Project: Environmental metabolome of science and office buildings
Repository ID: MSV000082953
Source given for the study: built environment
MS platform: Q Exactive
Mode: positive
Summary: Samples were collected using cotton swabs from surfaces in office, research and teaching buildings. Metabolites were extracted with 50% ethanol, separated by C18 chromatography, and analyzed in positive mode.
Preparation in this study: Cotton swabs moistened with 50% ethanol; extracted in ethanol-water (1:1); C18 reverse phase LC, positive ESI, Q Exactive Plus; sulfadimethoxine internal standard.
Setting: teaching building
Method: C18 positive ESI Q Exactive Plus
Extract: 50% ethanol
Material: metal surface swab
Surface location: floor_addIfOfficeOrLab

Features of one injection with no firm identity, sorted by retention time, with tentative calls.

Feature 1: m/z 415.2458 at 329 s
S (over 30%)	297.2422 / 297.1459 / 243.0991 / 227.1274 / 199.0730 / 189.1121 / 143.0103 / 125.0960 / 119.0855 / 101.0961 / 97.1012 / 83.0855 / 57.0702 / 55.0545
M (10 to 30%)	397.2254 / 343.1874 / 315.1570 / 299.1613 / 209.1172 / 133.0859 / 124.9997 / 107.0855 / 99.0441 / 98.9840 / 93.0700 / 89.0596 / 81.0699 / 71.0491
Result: By mass alone: 125.0960 C8H13O+, 119.0855 C9H11+, 107.0855 C8H11+, 101.0961 C6H13O+, 97.1012 C7H13+, 83.0855 C6H11+, 57.0702 C4H9+, 55.0545 C4H7+. Formula candidates: C18H40O8P+ (score 0.14, explains 92%). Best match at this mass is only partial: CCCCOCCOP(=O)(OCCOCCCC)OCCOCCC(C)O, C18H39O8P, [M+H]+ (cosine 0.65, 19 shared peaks).

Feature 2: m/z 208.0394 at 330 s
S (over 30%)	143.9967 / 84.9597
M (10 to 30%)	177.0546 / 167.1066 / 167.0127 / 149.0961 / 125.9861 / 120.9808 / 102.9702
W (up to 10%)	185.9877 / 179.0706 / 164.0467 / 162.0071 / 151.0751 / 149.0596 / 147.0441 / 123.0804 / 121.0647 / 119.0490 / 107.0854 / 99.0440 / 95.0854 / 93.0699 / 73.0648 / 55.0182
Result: Reads as calcium adduct ion (CaC7H10N3O2+). A better scan would help confirm this.

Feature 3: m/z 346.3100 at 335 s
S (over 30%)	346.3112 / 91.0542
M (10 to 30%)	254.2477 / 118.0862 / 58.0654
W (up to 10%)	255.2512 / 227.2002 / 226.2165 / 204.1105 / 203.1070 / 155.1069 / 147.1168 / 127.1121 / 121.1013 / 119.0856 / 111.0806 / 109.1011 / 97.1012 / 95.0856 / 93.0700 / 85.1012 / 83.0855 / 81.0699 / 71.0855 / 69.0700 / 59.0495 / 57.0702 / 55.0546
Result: Tentatively CC(=O)CCCCCCCCCCCC[N+](C)(C)Cc1ccccc1 or a related isomer (C23H40NO, [M]+). Class: Benzene and substituted derivatives.
Ranked candidates for C23H40NO [M]+: CC(=O)CCCCCCCCCCCC[N+](C)(C)Cc1ccccc1, p=68%; not listed, p=32%

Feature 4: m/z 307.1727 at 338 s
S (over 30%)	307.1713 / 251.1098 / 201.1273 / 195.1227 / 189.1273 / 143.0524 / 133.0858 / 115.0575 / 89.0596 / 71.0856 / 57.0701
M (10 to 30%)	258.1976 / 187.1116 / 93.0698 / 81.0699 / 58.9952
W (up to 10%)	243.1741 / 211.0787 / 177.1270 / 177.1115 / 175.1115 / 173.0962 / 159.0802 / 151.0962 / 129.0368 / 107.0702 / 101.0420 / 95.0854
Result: Mass differences fit C4H8 to 251.1098. By mass alone: 107.0702 C4H11O3+, 95.0854 C7H11+, 93.0698 C7H9+, 89.0596 C4H9O2+, 81.0699 C6H9+, 71.0856 C5H11+, 57.0701 C4H9+. Commonly read as 89.0596 (polyethylene glycol unit), though other structures fit.

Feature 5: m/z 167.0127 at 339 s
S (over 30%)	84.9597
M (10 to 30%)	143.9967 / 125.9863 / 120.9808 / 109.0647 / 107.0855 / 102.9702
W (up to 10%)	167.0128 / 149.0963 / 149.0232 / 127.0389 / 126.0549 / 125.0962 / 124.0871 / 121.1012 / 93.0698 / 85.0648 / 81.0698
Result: Reads as inorganic or metal-containing ion.

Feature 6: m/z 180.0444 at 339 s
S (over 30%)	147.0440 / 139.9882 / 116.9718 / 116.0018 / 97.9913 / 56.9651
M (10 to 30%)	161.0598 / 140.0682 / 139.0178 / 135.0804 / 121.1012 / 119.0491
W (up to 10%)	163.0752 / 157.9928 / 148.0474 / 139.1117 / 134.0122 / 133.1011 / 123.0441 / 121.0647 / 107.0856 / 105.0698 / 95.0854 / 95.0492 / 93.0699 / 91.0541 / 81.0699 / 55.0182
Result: By mass alone: 105.0698 C8H9+, 55.0182 C3H3O+.

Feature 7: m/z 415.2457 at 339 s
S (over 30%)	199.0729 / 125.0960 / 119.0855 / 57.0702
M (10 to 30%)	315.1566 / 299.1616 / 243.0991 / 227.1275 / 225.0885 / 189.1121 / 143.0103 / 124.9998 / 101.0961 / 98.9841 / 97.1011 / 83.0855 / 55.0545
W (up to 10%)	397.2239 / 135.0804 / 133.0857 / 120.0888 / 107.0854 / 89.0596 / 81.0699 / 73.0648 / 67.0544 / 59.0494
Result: Likely bis(2-butoxyethyl) 2-(3-hydroxybutoxy)ethyl phosphate, CCCCOCCOP(=O)(OCCOCCCC)OCCOCCC(C)O or a close isomer (C18H39O8P, [M+H]+).
Ranked candidates for C18H39O8P [M+H]+: bis(2-butoxyethyl) 2-(3-hydroxybutoxy)ethyl phosphate, CCCCOCCOP(=O)(OCCOCCCC)OCCOCCC(C)O, p=9%; bis(2-butoxyethyl) 2-(4-hydroxybutoxy)ethyl phosphate, CCCCOCCOP(=O)(OCCOCCCC)OCCOCCCCO, p=7%; not listed, p=84%

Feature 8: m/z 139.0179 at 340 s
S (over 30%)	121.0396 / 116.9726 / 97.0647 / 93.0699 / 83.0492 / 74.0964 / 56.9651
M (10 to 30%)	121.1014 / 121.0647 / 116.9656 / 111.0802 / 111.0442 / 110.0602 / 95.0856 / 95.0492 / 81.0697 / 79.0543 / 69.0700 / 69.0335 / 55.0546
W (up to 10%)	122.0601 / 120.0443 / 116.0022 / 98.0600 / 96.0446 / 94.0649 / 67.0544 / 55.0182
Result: By mass alone: 55.0546 C4H7+.

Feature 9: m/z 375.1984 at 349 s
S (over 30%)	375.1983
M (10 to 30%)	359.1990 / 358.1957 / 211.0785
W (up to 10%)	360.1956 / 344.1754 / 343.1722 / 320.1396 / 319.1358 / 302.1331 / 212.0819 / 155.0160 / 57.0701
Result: Mass differences fit CH4O to 343.1722, C4H8 to 319.1358. Likely formula C22H30O3S ([M+H]+, ion C22H31O3S+). Class: Benzene and substituted derivatives.
Ranked candidates for C22H30O3S [M+H]+: Cc1cc(O)c(C(C)(C)C)cc1S(=O)c1cc(C(C)(C)C)c(O)cc1C, p=36%; Cc1cc(S(=O)c2cc(C)c(O)c(C(C)(C)C)c2)cc(C(C)(C)C)c1O, p=18%; not listed, p=46%

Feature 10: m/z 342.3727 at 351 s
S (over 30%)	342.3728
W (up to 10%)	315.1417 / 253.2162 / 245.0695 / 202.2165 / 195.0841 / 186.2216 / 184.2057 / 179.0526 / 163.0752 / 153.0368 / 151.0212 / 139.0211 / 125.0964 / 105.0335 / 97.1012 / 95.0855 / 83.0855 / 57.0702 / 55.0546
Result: Composition C22H48NO+; not identified further. A better scan would help confirm this.

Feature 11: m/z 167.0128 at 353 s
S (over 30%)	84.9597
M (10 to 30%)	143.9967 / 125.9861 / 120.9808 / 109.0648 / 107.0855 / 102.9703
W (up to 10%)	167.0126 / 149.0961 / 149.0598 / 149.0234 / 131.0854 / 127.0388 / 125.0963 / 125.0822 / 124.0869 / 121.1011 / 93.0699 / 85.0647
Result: Reads as calcium adduct ion (CaC5H7N2O2+).

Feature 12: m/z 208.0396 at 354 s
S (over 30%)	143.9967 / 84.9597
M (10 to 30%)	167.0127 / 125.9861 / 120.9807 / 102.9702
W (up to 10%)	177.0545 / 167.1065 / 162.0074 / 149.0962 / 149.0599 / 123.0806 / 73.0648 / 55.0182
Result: Reads as calcium adduct ion (CaC7H10N3O2+). A better scan would help confirm this.

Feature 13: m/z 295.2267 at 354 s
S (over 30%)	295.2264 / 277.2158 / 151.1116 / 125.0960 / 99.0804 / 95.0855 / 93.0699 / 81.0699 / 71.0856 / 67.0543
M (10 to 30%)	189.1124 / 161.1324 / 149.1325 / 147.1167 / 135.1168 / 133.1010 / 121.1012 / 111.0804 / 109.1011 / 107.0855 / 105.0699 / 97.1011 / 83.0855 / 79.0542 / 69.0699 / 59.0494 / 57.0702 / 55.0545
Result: Mass differences fit H2O to 277.2158. Likely formula C18H30O3 ([M+H]+, ion C18H31O3+). Class: Fatty Acyls.

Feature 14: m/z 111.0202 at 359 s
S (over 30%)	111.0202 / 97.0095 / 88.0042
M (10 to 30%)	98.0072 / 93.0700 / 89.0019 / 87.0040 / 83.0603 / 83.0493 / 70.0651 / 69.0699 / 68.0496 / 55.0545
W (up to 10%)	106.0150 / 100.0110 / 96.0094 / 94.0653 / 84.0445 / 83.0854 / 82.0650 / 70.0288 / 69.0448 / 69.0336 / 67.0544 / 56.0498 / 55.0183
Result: By mass alone: 55.0183 C3H3O+.

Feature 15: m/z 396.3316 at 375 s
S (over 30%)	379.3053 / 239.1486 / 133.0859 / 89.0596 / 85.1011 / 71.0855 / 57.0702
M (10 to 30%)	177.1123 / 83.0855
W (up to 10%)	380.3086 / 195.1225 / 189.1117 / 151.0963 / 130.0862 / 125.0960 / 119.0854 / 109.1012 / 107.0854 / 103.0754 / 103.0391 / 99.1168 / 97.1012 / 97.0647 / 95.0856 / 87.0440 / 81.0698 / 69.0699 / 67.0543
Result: Mass differences fit NH3 to 379.3053. Tentatively 2-[2-[2-[2-(2-decoxyethoxy)ethoxy]ethoxy]ethoxy]ethanol, CCCCCCCCCCOCCOCCOCCOCCOCCO or a related isomer (C20H42O6, [M+NH4]+). Class: Organooxygen compounds.
Ranked candidates for C20H42O6 [M+NH4]+: 2-[2-[2-[2-(2-decoxyethoxy)ethoxy]ethoxy]ethoxy]ethanol, CCCCCCCCCCOCCOCCOCCOCCOCCO, p=50%; CCCCC(C)CCCCOCCOCCOCCOCCOCCO, p=6%; CCCCCCC(C)CCOCCOCCOCCOCCOCCO, p=5%; CC(C)CCCCCCCOCCOCCOCCOCCOCCO, p=4%; CCCCCC(C)CCCOCCOCCOCCOCCOCCO, p=4%; not listed, p=31%

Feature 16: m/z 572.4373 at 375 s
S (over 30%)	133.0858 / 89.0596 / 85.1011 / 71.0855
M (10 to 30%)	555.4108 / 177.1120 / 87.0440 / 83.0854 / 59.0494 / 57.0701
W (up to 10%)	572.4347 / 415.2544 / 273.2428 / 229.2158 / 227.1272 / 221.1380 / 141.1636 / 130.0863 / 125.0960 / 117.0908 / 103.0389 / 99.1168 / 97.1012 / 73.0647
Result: Mass differences fit NH3 to 555.4108. Tentatively CCCCCCCCCCOCCOCCOCCOCCOCCOCCOCCOCCOCCO or a related isomer (C28H58O10, [M+NH4]+). Class: Organooxygen compounds.
Ranked candidates for C28H58O10 [M+NH4]+: CCCCCCCCCCOCCOCCOCCOCCOCCOCCOCCOCCOCCO, p=52%; CC(C)CCCCCCCOCCOCCOCCOCCOCCOCCOCCOCCOCCO, p=4%; not listed, p=44%

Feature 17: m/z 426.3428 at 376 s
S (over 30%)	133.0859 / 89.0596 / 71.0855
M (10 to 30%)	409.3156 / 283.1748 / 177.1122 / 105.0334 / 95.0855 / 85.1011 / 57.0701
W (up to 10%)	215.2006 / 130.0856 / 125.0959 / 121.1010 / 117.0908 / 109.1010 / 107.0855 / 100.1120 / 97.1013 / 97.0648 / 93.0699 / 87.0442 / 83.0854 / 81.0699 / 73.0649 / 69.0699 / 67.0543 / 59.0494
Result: Mass differences fit NH3 to 409.3156. Tentatively CCCCCCCCCOCCOCCOCCOCCOCCOCCO or a related isomer (C21H44O7, [M+NH4]+). Class: Organooxygen compounds.
Ranked candidates for C21H44O7 [M+NH4]+: CCCCCCCCCOCCOCCOCCOCCOCCOCCO, p=37%; CC(C)CCCCCCOCCOCCOCCOCCOCCOCCO (in silico), p=4%; not listed, p=59%

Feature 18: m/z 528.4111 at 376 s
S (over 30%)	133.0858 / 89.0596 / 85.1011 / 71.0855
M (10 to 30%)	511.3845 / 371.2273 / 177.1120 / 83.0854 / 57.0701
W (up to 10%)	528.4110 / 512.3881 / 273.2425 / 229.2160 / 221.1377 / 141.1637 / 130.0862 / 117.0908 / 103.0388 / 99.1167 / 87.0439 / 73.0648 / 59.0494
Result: Mass differences fit NH3 to 511.3845. Tentatively CCCCCCCCCCOCCOCCOCCOCCOCCOCCOCCOCCO or a related isomer (C26H54O9, [M+NH4]+). Class: Organooxygen compounds.
Ranked candidates for C26H54O9 [M+NH4]+: CCCCCCCCCCOCCOCCOCCOCCOCCOCCOCCOCCO, p=70%; not listed, p=30%

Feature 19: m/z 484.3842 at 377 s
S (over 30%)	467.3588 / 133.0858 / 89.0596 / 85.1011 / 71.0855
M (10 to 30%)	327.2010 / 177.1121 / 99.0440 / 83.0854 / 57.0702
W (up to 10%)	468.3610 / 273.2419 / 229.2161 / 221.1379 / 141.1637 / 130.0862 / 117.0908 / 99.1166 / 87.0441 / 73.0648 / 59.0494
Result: Mass differences fit NH3 to 467.3588. Tentatively CCCCCCCCCCOCCOCCOCCOCCOCCOCCOCCO or a related isomer (C24H50O8, [M+NH4]+). Class: Organooxygen compounds.
Ranked candidates for C24H50O8 [M+NH4]+: CCCCCCCCCCOCCOCCOCCOCCOCCOCCOCCO, p=66%; not listed, p=34%
